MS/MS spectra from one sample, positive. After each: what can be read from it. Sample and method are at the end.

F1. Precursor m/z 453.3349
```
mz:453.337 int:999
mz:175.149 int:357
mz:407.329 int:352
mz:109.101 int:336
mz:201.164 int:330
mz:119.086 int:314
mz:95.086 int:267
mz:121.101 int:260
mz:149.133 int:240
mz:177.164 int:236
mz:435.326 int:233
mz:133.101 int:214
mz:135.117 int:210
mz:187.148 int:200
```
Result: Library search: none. Formula candidates: C23H50O6P+ 0.68. If C23H50O6P+: main product ions: 407.329 C22H48O4P+, 201.164 C15H21+, 187.148 C14H19+, 177.164 C13H21+, 175.149 C13H19+, 149.133 C11H17+, 119.086 C9H11+, 109.101 C8H13+, 95.086 C7H11+. Losses from the precursor: CH2O2 to 407.329. Elutes at 7.8 min.

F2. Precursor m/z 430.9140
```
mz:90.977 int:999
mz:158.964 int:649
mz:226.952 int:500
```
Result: Reads as salt cluster ion (C6H6O12Na7+). Elutes at 8.6 min.

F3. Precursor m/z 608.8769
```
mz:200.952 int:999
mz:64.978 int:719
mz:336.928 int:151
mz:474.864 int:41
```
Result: Reads as inorganic or metal-containing ion. Elutes at 8.9 min.

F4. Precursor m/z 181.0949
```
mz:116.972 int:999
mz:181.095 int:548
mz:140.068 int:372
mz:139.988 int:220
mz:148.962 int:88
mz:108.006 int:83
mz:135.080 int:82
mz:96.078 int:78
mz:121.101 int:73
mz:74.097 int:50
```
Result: Tentative composition C7H14N2NaO2+. Much of the strong signal is not assigned to this ion. Elutes at 7.9 min.

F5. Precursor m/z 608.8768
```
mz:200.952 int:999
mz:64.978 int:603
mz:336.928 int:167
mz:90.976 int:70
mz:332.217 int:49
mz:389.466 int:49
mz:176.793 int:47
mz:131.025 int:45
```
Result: Reads as inorganic or metal-containing ion. Elutes at 8.5 min.

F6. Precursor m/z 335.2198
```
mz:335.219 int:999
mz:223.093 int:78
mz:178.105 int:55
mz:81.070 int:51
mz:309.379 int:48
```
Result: Tentative composition C18H32NaO4+. This scan alone may not settle the call. Elutes at 8.1 min.

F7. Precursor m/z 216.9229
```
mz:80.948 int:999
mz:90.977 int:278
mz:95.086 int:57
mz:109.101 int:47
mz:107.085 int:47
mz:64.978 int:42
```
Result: Reads as salt cluster ion (C2H2O4ClNa4+). Elutes at 8.9 min.

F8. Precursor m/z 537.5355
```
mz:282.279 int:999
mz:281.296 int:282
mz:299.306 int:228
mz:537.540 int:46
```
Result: [M+H]+ of C34H68N2O2; probably N-[2-(hexadecanoylamino)ethyl]hexadecanamide, CCCCCCCCCCCCCCCC(=O)NCCNC(=O)CCCCCCCCCCCCCCC or a near isomer. Class: Fatty Acyls. Elutes at 8.7 min.
Assigned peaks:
m/z 281.296 C18H37N2+
m/z 282.279 C18H36NO+
m/z 299.306 C18H39N2O+
m/z 537.540 C34H69N2O2+ (precursor)
Ranked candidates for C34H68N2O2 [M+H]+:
0.72 N-[2-(hexadecanoylamino)ethyl]hexadecanamide, CCCCCCCCCCCCCCCC(=O)NCCNC(=O)CCCCCCCCCCCCCCC
0.04 2-hexyl-N-[2-(2-hexyldecanoylamino)ethyl]decanamide, CCCCCCCCC(CCCCCC)C(=O)NCCNC(=O)C(CCCCCC)CCCCCCCC
0.24 not listed

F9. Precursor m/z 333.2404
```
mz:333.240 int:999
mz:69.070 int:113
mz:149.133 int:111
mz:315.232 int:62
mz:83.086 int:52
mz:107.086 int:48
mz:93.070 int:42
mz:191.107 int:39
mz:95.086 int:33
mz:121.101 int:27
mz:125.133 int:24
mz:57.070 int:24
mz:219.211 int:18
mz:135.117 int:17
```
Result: Ion C19H34NaO3+, likely [M+Na]+ of C19H34O3; structure open. Another ion of the same compound would help confirm this. Elutes at 7.8 min.
Assigned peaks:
m/z 57.070 C4H9+
m/z 69.070 C5H9+
m/z 83.086 C6H11+
m/z 93.070 C7H9+
m/z 95.086 C7H11+
m/z 107.086 C8H11+
m/z 125.133 C9H17+
m/z 149.133 C11H17+
m/z 219.211 C16H27+
m/z 333.240 C19H34NaO3+ (precursor)

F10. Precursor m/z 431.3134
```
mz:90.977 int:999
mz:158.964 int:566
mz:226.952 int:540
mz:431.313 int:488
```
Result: Composition C25H44NaO4+; not identified further. Another ion of the same compound would help confirm this. Much of the strong signal is not assigned to this ion. Elutes at 8.6 min.

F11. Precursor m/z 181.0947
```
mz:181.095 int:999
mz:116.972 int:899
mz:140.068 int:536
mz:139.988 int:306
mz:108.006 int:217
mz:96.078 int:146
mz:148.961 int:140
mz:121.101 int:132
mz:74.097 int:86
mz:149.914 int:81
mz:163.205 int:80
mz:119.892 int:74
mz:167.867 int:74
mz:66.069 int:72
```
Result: Tentative composition C7H14N2NaO2+. Elutes at 8.3 min.

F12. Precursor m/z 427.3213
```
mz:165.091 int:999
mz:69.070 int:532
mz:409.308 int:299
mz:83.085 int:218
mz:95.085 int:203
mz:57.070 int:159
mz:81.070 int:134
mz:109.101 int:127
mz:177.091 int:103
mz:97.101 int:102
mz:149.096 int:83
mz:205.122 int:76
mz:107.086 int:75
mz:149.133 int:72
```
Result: Composition C28H43O3+; not identified further. This scan alone may not settle the call. Elutes at 8.1 min.
Assigned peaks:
m/z 57.070 C4H9+
m/z 69.070 C5H9+
m/z 81.070 C6H9+
m/z 83.085 C6H11+
m/z 95.085 C7H11+
m/z 97.101 C7H13+
m/z 107.086 C8H11+
m/z 109.101 C8H13+
m/z 149.096 C10H13O+
m/z 149.133 C11H17+
m/z 165.091 C10H13O2+
m/z 177.091 C11H13O2+
m/z 205.122 C13H17O2+

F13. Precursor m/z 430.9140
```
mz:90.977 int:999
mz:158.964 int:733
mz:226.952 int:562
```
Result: Reads as salt cluster ion (C6H6O12Na7+). Elutes at 8.2 min.

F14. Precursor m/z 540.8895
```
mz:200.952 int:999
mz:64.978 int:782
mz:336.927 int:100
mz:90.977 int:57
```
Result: Reads as inorganic or metal-containing ion. Elutes at 8.9 min.

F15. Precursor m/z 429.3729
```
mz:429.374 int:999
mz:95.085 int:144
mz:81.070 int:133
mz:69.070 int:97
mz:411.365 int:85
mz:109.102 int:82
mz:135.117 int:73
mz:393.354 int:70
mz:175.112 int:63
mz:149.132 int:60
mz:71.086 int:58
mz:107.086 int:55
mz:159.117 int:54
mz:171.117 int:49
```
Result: [M+H]+ of C29H48O2; a weak lead is CCC(CCC(C)C1CCC2C3C(=O)C=C4CC(O)CCC4(C)C3CCC12C)C(C)C or something close to it. Class: Steroids and steroid derivatives. Elutes at 7.8 min.
Assigned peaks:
m/z 69.070 C5H9+
m/z 71.086 C5H11+
m/z 81.070 C6H9+
m/z 95.085 C7H11+
m/z 107.086 C8H11+
m/z 109.102 C8H13+
m/z 149.132 C11H17+
m/z 175.112 C12H15O+
m/z 429.374 C29H49O2+ (precursor)
Ranked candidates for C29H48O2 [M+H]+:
0.27 CCC(CCC(C)C1CCC2C3C(=O)C=C4CC(O)CCC4(C)C3CCC12C)C(C)C
0.08 Stigmastane-3,6-dione, CCC(CCC(C)C1CCC2C3CC(=O)C4CC(=O)CCC4(C)C3CCC12C)C(C)C
0.04 CCC(CCC(C)C1CCC2C3C(C=O)=C4CC(O)CCC4(C)C3CCC12C)C(C)C
0.03 CCC(CCC(C)C1CCC2C3C(=O)C(=O)C4CCCCC4(C)C3CCC12C)C(C)C
0.58 not listed

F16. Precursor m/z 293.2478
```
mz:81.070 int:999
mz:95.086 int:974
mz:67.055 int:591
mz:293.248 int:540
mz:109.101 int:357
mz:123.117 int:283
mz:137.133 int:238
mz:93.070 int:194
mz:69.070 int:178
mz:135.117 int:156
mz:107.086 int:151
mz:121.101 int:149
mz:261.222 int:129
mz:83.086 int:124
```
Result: Tentatively the lipid FA 18:3 methyl ester (C19H32O2, [M+H]+). Elutes at 7.9 min.
Assigned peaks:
m/z 67.055 C5H7+
m/z 69.070 C5H9+
m/z 81.070 C6H9+
m/z 83.086 C6H11+
m/z 93.070 C7H9+
m/z 95.086 C7H11+
m/z 107.086 C8H11+
m/z 109.101 C8H13+
m/z 123.117 C9H15+
m/z 137.133 C10H17+
m/z 261.222 C18H29O+ loss of CH4O
m/z 293.248 C19H33O2+ (precursor)

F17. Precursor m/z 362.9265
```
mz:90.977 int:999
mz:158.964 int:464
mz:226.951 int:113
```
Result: Reads as salt cluster ion (C5H5O10Na6+). Elutes at 8.7 min.

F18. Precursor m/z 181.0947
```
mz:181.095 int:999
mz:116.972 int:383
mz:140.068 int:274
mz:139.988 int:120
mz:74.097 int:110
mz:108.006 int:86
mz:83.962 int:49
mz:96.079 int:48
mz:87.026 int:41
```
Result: Ion C7H14N2NaO2+, likely [M+Na]+ of C7H14N2O2; structure open. Elutes at 8.7 min.

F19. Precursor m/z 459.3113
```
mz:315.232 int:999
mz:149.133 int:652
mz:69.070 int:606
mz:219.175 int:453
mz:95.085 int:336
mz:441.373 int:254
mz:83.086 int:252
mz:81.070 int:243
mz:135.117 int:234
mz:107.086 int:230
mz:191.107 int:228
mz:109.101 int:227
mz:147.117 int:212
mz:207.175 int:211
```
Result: [M+H]+ of C28H42O5; a weak lead is Chaxine B, CC(C)C(C)C=CC(C)C1CCC2C(=CC(=O)OC3(C)CCC(O)CC3=O)C(=O)CCC21C or something close to it. Class: Prenol lipids. Elutes at 7.8 min.
Assigned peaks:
m/z 69.070 C5H9+
m/z 81.070 C6H9+
m/z 83.086 C6H11+
m/z 95.085 C7H11+
m/z 107.086 C8H11+
m/z 109.101 C8H13+
m/z 149.133 C11H17+
m/z 191.107 C12H15O2+
m/z 207.175 C14H23O+
m/z 219.175 C15H23O+
m/z 315.232 C21H31O2+
Ranked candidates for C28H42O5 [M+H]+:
0.41 Chaxine B, CC(C)C(C)C=CC(C)C1CCC2C(=CC(=O)OC3(C)CCC(O)CC3=O)C(=O)CCC21C
0.16 CC(C)C(C)C=CC(C)C1CCC2C(=CC(=O)OC3CCC(C)(O)C(=O)C3)C(=O)CCC21C
0.43 not listed

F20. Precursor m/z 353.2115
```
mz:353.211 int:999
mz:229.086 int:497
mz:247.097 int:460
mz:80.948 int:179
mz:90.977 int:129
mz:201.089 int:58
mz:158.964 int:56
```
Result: Tentative composition C23H29O3+. Elutes at 8.1 min.

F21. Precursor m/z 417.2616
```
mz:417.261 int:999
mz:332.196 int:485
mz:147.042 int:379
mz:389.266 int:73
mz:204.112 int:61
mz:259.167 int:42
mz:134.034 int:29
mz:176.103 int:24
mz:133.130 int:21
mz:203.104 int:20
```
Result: Tentative composition C23H38NaO5+. Another ion of the same compound would help confirm this. Elutes at 8.0 min.
Assigned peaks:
m/z 147.042 C7H8NaO2+
m/z 203.104 C11H16NaO2+
m/z 259.167 C15H24NaO2+
m/z 332.196 C18H29NaO4+•
m/z 389.266 C22H38NaO4+ loss of CO
m/z 417.261 C23H38NaO5+ (precursor)

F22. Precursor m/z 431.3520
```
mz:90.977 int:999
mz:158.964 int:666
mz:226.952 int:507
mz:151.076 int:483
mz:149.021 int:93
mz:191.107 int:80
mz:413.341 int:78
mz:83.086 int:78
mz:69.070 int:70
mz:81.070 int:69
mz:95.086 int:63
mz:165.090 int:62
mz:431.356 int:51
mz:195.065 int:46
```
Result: Composition C28H47O3+; not identified further. This scan alone may not settle the call. Much of the strong signal is not assigned to this ion. Elutes at 7.9 min.

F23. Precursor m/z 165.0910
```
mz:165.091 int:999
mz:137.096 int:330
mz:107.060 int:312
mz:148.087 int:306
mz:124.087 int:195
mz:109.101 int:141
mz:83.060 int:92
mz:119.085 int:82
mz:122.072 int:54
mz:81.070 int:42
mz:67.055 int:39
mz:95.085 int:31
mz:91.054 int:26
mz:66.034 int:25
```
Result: Tentatively Duroquinone, CC1=C(C)C(=O)C(C)=C(C)C1=O (C10H12O2, [M+H]+). Elutes at 8.3 min.

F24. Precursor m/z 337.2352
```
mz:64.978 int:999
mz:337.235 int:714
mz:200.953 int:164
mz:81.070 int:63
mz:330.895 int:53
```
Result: Tentative composition C18H34NaO4+. Another ion of the same compound would help confirm this. Elutes at 8.0 min.

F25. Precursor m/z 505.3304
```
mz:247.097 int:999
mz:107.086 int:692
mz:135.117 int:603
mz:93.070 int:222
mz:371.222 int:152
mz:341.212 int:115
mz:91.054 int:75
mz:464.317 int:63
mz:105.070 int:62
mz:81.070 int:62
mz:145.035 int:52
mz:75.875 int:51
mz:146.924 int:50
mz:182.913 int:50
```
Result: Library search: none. Formula candidates: C33H45O4+ 0.28. Fragments with one fitting formula: 107.086 C8H11+, 105.070 C8H9+, 93.070 C7H9+, 91.054 C7H7+, 81.070 C6H9+. Elutes at 8.0 min.

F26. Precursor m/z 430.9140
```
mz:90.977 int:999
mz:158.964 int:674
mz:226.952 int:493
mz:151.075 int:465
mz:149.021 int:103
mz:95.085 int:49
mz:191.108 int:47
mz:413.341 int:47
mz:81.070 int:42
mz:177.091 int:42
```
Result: Reads as salt cluster ion (C6H6O12Na7+). Elutes at 7.9 min.

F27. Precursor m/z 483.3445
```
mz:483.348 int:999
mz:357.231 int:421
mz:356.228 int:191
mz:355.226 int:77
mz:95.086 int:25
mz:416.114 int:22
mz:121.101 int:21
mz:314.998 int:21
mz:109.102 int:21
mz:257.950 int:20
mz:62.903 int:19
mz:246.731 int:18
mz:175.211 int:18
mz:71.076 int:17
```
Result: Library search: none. No confident formula. Fragments with one fitting formula: 95.086 C7H11+. Elutes at 7.8 min.

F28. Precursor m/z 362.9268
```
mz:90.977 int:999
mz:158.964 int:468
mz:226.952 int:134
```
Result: Reads as salt cluster ion (C5H5O10Na6+). Elutes at 7.9 min.

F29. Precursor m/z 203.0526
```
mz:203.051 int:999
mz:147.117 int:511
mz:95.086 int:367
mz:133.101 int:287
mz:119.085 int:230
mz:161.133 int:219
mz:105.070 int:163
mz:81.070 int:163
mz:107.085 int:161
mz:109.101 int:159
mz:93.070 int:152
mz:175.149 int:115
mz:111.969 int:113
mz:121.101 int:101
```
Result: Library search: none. No confident formula. Fragments with one fitting formula: 105.070 C8H9+. Elutes at 8.3 min.

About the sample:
Source given for the study: environmental samples
Instrument: Q Exactive
Method: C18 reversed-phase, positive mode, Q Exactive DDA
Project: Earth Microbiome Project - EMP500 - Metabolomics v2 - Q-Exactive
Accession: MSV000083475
